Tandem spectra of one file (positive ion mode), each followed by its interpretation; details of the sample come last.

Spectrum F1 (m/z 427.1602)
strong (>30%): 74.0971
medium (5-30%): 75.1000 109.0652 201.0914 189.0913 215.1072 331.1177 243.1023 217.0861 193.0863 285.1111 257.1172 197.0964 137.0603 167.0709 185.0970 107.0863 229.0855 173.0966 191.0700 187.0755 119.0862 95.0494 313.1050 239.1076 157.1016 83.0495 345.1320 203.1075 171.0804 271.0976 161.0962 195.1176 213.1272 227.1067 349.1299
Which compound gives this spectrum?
Tentative composition C20H27O10+. This ion alone may not settle the call. Much of the strong signal is not assigned to this ion. Retention time: 268 s.

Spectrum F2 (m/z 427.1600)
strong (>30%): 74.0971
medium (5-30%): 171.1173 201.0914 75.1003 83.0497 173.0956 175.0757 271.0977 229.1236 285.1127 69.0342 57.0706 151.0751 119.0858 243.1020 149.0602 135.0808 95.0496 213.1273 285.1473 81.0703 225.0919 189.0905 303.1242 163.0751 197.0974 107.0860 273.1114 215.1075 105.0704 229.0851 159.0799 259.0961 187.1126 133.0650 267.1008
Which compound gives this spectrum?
Tentative composition C20H27O10+. This ion alone may not settle the call. Retention time: 288 s.
Annotated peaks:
- 57.0706 C4H9+
- 69.0342 C4H5O+
- 81.0703 C6H9+
- 83.0497 C5H7O+
- 95.0496 C6H7O+
- 105.0704 C8H9+
- 107.0860 C8H11+
- 119.0858 C9H11+
- 133.0650 C9H9O+
- 135.0808 C9H11O+
- 149.0602 C9H9O2+
- 151.0751 C9H11O2+
- 163.0751 C10H11O2+
- 171.1173 C13H15+
- 175.0757 C11H11O2+
- 187.1126 C13H15O+
- 197.0974 C14H13O+
- 201.0914 C13H13O2+
- 213.1273 C15H17O+
- 215.1075 C14H15O2+
- 225.0919 C15H13O2+
- 229.1236 C15H17O2+
- 243.1020 C15H15O3+
- 285.1127 C17H17O4+
- 303.1242 C17H19O5+

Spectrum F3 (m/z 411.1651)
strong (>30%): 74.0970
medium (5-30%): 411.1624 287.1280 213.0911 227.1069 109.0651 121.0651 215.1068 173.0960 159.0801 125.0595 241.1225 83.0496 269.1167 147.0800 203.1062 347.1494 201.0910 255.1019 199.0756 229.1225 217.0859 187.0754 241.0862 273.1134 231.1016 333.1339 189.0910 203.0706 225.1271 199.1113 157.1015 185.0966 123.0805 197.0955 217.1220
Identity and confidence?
Tentative composition C20H27O9+. Retention time: 282 s.
Ranked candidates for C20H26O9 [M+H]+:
- CCC(=O)OC1CC(C)(O)C2(O)CCC(C)(C=C3OC(=O)C(COC(C)=O)=C31)O2, p=0.09
- 8beta-Propionyloxy-10beta-hydroxyhirsutinolide-13-O-acetate, CC(=O)OCC1=C2C(=CC3(C)CCC(O)(O3)C(C)(O)C(C)C2OC(C)=O)OC1=O, p=0.04
- not listed, p=0.87
Annotated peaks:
- 83.0496 C5H7O+
- 109.0651 C7H9O+
- 121.0651 C8H9O+
- 123.0805 C8H11O+
- 125.0595 C7H9O2+
- 147.0800 C10H11O+
- 157.1015 C12H13+
- 159.0801 C11H11O+
- 173.0960 C12H13O+
- 185.0966 C13H13O+
- 187.0754 C12H11O2+
- 189.0910 C12H13O2+
- 199.0756 C13H11O2+
- 201.0910 C13H13O2+
- 203.0706 C12H11O3+
- 213.0911 C14H13O2+
- 215.1068 C14H15O2+
- 217.0859 C13H13O3+
- 227.1069 C15H15O2+
- 229.1225 C15H17O2+
- 231.1016 C14H15O3+
- 241.1225 C16H17O2+
- 273.1134 C16H17O4+
- 287.1280 C17H19O4+
- 333.1339 C18H21O6+
- 347.1494 C19H23O6+
- 411.1624 C20H27O9+ (precursor)

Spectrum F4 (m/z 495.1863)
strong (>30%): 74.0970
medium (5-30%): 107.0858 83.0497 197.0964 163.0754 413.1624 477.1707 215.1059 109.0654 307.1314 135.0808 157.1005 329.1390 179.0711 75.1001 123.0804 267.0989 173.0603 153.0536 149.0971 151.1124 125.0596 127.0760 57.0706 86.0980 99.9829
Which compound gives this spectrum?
Fragments with one fitting formula: 151.1124 C10H15O+, 135.0808 C9H11O+, 127.0760 C7H11O2+, 123.0804 C8H11O+, 109.0654 C7H9O+, 107.0858 C8H11+, 83.0497 C5H7O+, 74.0970 C4H12N+, 57.0706 C4H9+. Retention time: 306 s.

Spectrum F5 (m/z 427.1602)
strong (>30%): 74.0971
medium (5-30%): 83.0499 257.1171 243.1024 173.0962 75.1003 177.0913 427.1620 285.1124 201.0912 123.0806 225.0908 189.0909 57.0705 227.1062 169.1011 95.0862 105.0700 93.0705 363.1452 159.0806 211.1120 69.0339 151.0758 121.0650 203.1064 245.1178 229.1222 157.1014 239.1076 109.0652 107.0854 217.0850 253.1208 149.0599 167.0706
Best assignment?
Tentative composition C20H27O10+. This ion alone may not settle the call. Much of the strong signal is not assigned to this ion. Retention time: 294 s.

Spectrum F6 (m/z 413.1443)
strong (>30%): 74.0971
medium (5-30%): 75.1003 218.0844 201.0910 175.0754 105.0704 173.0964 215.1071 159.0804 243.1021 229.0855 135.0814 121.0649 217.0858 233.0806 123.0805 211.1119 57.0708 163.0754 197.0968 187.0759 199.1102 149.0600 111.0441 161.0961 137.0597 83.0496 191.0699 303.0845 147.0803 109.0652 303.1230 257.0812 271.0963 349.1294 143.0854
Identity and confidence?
Tentative composition C19H25O10+. Retention time: 265 s.

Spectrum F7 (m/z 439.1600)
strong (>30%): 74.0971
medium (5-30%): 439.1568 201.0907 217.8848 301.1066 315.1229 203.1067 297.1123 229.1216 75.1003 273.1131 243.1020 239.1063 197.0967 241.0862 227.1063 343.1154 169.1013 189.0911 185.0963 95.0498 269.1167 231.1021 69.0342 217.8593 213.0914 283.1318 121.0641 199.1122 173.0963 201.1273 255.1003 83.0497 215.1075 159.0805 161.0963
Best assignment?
Tentative composition C21H27O10+. Retention time: 267 s.
Annotated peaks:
- 69.0342 C4H5O+
- 83.0497 C5H7O+
- 95.0498 C6H7O+
- 159.0805 C11H11O+
- 161.0963 C11H13O+
- 169.1013 C13H13+
- 173.0963 C12H13O+
- 185.0963 C13H13O+
- 189.0911 C12H13O2+
- 197.0967 C14H13O+
- 199.1122 C14H15O+
- 201.0907 C13H13O2+
- 201.1273 C14H17O+
- 203.1067 C13H15O2+
- 213.0914 C14H13O2+
- 215.1075 C14H15O2+
- 231.1021 C14H15O3+
- 241.0862 C15H13O3+
- 243.1020 C15H15O3+
- 273.1131 C16H17O4+
- 297.1123 C18H17O4+
- 315.1229 C18H19O5+
- 439.1568 C21H27O10+ (precursor)

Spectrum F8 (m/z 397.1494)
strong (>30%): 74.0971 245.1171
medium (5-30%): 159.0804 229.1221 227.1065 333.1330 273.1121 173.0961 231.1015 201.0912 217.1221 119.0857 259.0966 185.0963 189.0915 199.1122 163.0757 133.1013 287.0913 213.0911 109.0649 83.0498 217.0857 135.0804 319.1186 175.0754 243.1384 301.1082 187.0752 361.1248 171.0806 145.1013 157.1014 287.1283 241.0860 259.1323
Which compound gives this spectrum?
Likely formula C19H24O9 ([M+H]+, ion C19H25O9+). Retention time: 267 s.
Ranked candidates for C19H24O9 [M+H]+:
- Hirsutolide, CC(=O)OCC1=C2C(=CC3(C)CCC(O)(O3)C(C)(O)CC2OC(C)=O)OC1=O, p=0.38
- CC1=CC2OC3C(OC(=O)CCC(=O)O)CC(C)(C34CO4)C2(CO)C(O)C1=O, p=0.11
- CC(=O)OCC1=C2C(=CC3(C)CCC(O)(O3)C(C)(OC(C)=O)CC2O)OC1=O, p=0.03
- not listed, p=0.48
Annotated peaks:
- 83.0498 C5H7O+
- 109.0649 C7H9O+
- 119.0857 C9H11+
- 133.1013 C10H13+
- 135.0804 C9H11O+
- 145.1013 C11H13+
- 157.1014 C12H13+
- 159.0804 C11H11O+
- 163.0757 C10H11O2+
- 171.0806 C12H11O+
- 173.0961 C12H13O+
- 175.0754 C11H11O2+
- 185.0963 C13H13O+
- 187.0752 C12H11O2+
- 189.0915 C12H13O2+
- 199.1122 C14H15O+
- 201.0912 C13H13O2+
- 213.0911 C14H13O2+
- 217.0857 C13H13O3+
- 217.1221 C14H17O2+
- 227.1065 C15H15O2+
- 231.1015 C14H15O3+
- 243.1384 C16H19O2+
- 245.1171 C15H17O3+
- 259.0966 C15H15O4+
- 287.1283 C17H19O4+
- 301.1082 C17H17O5+
- 319.1186 C17H19O6+

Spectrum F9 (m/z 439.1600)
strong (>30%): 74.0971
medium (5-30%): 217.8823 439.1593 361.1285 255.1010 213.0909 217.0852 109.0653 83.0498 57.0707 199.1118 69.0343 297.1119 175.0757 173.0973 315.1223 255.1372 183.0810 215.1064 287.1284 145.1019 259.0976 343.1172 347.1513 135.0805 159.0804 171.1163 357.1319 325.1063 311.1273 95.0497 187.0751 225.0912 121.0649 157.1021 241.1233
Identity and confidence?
Tentative composition C21H27O10+. Retention time: 273 s.

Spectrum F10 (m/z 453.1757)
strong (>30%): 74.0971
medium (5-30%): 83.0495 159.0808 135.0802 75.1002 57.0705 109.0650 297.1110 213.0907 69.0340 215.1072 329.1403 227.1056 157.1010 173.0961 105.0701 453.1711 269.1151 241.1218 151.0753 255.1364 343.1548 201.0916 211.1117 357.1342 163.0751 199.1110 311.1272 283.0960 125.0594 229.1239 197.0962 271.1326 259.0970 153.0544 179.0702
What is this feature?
Tentative composition C22H29O10+. Retention time: 295 s.

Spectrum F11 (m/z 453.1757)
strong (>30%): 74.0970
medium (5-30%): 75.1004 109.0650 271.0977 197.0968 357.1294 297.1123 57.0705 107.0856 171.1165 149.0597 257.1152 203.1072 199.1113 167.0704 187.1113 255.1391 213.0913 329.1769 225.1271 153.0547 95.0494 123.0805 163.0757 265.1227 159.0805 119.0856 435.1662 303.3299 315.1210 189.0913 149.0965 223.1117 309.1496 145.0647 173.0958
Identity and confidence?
Tentative composition C22H29O10+. A better scan would help confirm this. Much of the strong signal is not assigned to this ion. Retention time: 307 s.

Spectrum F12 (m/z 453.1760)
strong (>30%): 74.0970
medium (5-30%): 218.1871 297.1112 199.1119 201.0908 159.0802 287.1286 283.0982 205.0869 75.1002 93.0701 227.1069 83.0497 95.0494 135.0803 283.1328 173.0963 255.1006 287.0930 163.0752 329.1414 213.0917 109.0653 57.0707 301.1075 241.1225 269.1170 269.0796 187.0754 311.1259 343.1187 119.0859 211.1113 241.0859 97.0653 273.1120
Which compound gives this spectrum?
Tentative composition C22H29O10+. Retention time: 280 s.
Annotated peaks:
- 57.0707 C4H9+
- 83.0497 C5H7O+
- 93.0701 C7H9+
- 95.0494 C6H7O+
- 97.0653 C6H9O+
- 109.0653 C7H9O+
- 119.0859 C9H11+
- 135.0803 C9H11O+
- 159.0802 C11H11O+
- 163.0752 C10H11O2+
- 173.0963 C12H13O+
- 187.0754 C12H11O2+
- 199.1119 C14H15O+
- 201.0908 C13H13O2+
- 205.0869 C12H13O3+
- 213.0917 C14H13O2+
- 227.1069 C15H15O2+
- 241.0859 C15H13O3+
- 241.1225 C16H17O2+
- 287.0930 C16H15O5+
- 287.1286 C17H19O4+
- 301.1075 C17H17O5+
- 343.1187 C19H19O6+

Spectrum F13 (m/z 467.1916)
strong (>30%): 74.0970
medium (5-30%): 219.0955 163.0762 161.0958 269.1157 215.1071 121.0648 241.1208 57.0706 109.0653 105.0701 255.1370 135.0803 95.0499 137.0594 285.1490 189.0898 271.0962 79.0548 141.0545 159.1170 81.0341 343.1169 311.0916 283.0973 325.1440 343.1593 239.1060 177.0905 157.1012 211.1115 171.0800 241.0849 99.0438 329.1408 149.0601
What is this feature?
Tentative composition C23H31O10+. This ion alone may not settle the call. Retention time: 297 s.

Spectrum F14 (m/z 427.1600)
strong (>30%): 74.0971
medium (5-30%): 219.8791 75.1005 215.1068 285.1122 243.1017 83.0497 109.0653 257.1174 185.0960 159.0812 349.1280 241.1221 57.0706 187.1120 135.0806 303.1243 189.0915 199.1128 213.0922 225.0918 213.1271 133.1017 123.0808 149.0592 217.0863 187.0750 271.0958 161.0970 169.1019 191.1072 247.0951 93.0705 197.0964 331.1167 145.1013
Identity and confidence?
Tentative composition C20H27O10+. This ion alone may not settle the call. Retention time: 275 s.
Annotated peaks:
- 57.0706 C4H9+
- 83.0497 C5H7O+
- 93.0705 C7H9+
- 109.0653 C7H9O+
- 123.0808 C8H11O+
- 133.1017 C10H13+
- 135.0806 C9H11O+
- 145.1013 C11H13+
- 159.0812 C11H11O+
- 161.0970 C11H13O+
- 169.1019 C13H13+
- 185.0960 C13H13O+
- 187.0750 C12H11O2+
- 187.1120 C13H15O+
- 189.0915 C12H13O2+
- 191.1072 C12H15O2+
- 197.0964 C14H13O+
- 199.1128 C14H15O+
- 213.0922 C14H13O2+
- 215.1068 C14H15O2+
- 217.0863 C13H13O3+
- 225.0918 C15H13O2+
- 243.1017 C15H15O3+
- 257.1174 C16H17O3+
- 285.1122 C17H17O4+
- 303.1243 C17H19O5+

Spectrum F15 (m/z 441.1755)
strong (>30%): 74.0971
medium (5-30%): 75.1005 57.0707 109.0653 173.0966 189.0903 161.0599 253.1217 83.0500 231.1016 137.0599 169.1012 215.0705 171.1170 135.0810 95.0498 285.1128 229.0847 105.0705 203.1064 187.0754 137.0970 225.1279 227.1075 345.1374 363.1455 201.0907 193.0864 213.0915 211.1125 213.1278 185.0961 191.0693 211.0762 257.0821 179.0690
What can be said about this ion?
Tentative composition C21H29O10+. This ion alone may not settle the call. Much of the strong signal is not assigned to this ion. Retention time: 291 s.

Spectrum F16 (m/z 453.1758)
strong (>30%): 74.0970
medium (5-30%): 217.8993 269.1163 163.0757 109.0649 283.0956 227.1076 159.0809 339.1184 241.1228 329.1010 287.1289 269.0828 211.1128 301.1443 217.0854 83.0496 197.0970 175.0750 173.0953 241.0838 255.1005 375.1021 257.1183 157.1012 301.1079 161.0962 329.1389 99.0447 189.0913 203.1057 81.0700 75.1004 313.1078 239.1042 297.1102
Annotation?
Tentative composition C22H29O10+. A better scan would help confirm this. Retention time: 268 s.

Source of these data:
MS platform: Q Exactive HF
Method: LC-MS/MS positive mode, Q Exactive HF
Run type: blank
Dataset: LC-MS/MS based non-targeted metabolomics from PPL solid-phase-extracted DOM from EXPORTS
Keywords: DOM, LC-MS/MS
